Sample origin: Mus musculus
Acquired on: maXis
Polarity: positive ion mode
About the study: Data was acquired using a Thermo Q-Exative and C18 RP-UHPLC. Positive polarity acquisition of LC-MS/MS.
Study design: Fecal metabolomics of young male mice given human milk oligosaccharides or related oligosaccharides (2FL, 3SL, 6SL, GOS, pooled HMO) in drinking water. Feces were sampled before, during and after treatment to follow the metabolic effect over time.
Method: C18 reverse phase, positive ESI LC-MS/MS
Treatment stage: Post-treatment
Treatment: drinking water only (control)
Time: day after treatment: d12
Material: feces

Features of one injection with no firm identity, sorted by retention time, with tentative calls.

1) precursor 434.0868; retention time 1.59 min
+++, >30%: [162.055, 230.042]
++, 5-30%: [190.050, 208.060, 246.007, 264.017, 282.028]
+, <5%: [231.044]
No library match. Ranked ion formulas (unconfirmed): C15H20N3O10S+ 0.43.

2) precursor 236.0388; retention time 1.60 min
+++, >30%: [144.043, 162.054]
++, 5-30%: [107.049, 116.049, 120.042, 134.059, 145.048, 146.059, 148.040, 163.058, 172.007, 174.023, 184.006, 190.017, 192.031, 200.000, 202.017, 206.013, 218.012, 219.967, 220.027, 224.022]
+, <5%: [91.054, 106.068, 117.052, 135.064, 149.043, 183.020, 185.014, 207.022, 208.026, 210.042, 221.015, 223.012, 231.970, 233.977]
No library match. Ranked ion formulas (unconfirmed): C11H10NO3S+ 0.18. Small ions: 116.049 C8H6N+.

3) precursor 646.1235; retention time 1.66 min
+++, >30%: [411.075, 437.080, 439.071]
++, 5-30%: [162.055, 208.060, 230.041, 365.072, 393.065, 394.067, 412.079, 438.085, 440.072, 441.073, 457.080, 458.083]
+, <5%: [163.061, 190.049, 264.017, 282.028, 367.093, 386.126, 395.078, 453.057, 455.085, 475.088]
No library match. Ranked ion formulas (unconfirmed): C32H24NO14+ 0.09.

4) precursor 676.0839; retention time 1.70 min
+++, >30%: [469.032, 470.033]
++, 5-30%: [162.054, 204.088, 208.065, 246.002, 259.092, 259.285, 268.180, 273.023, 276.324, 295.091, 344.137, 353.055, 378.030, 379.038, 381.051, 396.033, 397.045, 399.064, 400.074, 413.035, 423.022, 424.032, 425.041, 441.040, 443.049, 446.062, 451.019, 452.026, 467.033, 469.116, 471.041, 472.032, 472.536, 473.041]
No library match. Ranked ion formulas (unconfirmed): C21H26NO24+ 0.10.

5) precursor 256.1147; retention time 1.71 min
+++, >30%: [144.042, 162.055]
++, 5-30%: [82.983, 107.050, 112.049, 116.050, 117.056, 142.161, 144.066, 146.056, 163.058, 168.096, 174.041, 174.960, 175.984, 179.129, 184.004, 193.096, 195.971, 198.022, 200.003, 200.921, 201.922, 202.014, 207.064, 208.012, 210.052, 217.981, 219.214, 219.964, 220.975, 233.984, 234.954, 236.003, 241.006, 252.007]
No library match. No formula scored well. Small ions: 116.050 C8H6N+, 112.049 C4H6N3O+.

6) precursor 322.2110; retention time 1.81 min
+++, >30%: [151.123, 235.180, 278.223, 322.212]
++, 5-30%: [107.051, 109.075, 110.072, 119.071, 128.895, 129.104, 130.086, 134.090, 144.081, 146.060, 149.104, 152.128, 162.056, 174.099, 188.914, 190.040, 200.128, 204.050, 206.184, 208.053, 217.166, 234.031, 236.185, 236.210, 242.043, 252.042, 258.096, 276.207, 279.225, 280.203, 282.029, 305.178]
Best ion formula, uncertain: C17H28N3O3+. This scan alone may not settle the call.

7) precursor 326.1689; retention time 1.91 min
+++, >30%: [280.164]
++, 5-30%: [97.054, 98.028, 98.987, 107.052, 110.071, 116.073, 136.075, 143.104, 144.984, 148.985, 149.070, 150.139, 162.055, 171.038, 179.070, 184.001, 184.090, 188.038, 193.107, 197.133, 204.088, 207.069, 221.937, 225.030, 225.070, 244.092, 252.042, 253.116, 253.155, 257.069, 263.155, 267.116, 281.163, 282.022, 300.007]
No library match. No formula scored well. Losses from the precursor: CH2O2 to 280.164.

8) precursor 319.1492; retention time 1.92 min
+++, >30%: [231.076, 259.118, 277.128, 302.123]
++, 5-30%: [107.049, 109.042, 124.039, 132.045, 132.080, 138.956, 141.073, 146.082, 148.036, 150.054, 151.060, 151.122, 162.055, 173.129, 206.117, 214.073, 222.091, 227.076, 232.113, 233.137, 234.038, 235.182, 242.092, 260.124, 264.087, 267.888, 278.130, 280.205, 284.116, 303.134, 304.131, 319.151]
Best ion formula, uncertain: C14H19N6O3+. This scan alone may not settle the call.
Peaks:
  107.049 C7H7O+
  124.039 C6H6NO2+
  132.045 C8H6NO+
  132.080 C9H10N+
  150.054 C8H8NO2+
  151.060 C6H7N4O+
  151.122 C9H15N2+
  162.055 C9H8NO2+
  231.076 C12H11N2O3+
  242.092 C13H12N3O2+
  259.118 C13H15N4O2+
  277.128 C13H17N4O3+
  284.116 C14H14N5O2+
  302.123 C14H16N5O3+
  319.151 precursor

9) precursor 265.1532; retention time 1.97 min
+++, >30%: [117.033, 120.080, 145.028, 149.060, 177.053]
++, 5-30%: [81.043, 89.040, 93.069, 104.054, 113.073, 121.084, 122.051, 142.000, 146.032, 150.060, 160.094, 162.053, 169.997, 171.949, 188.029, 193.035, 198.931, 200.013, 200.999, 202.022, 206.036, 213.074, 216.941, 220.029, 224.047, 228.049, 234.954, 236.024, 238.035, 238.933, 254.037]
Composition C14H21N2O3+; not identified further. This scan alone may not settle the call. Some main peaks are unassigned, so the spectrum may be mixed.

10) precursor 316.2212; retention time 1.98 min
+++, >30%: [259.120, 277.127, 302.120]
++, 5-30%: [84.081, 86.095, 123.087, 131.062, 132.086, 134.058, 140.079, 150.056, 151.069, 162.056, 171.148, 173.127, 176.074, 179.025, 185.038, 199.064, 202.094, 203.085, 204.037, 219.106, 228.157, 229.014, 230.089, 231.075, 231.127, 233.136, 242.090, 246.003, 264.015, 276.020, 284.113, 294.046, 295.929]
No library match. No formula scored well. Small ions: 86.095 C5H12N+, 84.081 C5H10N+.

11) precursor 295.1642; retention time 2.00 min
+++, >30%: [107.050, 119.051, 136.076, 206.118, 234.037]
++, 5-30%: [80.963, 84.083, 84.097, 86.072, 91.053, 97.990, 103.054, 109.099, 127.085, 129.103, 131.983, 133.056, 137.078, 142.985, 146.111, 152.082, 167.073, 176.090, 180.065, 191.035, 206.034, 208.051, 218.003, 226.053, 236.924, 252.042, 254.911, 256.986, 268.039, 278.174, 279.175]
Composition C15H23N2O4+; not identified further. This scan alone may not settle the call. Some main peaks are unassigned, so the spectrum may be mixed.

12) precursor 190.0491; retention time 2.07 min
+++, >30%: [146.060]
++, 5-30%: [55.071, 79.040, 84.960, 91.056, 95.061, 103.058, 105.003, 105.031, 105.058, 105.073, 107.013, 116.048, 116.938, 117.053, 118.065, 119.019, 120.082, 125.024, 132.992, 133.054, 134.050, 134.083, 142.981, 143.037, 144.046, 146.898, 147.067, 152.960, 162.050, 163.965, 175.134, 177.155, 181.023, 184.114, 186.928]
Ion C10H8NO3+, likely [M+H]+ of C10H7NO3; structure open.

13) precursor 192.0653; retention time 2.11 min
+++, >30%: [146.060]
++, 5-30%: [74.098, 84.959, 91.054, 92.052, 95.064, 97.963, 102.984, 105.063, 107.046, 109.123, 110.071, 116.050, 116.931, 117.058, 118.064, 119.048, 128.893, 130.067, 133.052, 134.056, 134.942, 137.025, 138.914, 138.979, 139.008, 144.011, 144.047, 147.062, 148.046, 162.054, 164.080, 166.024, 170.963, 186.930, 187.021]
Ion C10H10NO3+, likely [M+H]+ of C10H9NO3; structure open.
Peaks:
  91.054 C7H7+
  116.050 C8H6N+
  118.064 C8H8N+
  119.048 C8H7O+
  146.060 C9H8NO+
  162.054 C9H8NO2+
Ranked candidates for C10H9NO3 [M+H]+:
  0.07 5-hydroxyindole-3-acetic acid, O=C(O)Cc1c[nH]c2ccc(O)cc12
  0.04 2-(4-hydroxyindol-1-yl)acetic acid, O=C(O)Cn1ccc2c(O)cccc21
  0.89 other

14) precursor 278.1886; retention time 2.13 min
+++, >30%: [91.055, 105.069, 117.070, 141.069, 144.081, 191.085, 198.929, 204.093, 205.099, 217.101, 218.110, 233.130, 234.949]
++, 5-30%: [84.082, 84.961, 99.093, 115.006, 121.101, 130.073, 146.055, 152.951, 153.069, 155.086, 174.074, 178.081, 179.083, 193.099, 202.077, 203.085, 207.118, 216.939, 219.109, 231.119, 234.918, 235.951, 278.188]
Composition C20H24N+; not identified further.

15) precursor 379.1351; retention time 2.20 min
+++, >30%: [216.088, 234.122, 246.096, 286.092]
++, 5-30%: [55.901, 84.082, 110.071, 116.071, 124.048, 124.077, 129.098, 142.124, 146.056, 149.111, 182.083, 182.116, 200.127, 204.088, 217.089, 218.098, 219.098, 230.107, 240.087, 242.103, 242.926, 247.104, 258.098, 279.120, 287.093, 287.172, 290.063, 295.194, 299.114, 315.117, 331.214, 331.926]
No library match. No formula scored well. Losses from the precursor: CH2O2 + H2O to 315.117. Small ions: 116.071 C5H10NO2+, 84.082 C5H10N+.

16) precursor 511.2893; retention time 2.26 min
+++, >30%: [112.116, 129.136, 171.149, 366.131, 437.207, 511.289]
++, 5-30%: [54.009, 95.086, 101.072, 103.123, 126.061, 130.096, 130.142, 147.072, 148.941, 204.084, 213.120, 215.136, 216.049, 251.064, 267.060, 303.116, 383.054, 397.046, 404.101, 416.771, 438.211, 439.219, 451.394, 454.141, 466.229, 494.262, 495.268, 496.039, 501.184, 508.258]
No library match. No formula scored well. Losses from the precursor: NH3 to 494.262, C2H7N to 466.229. Small ions: 130.096 C5H12N3O+, 103.123 C5H15N2+, 95.086 C7H11+.
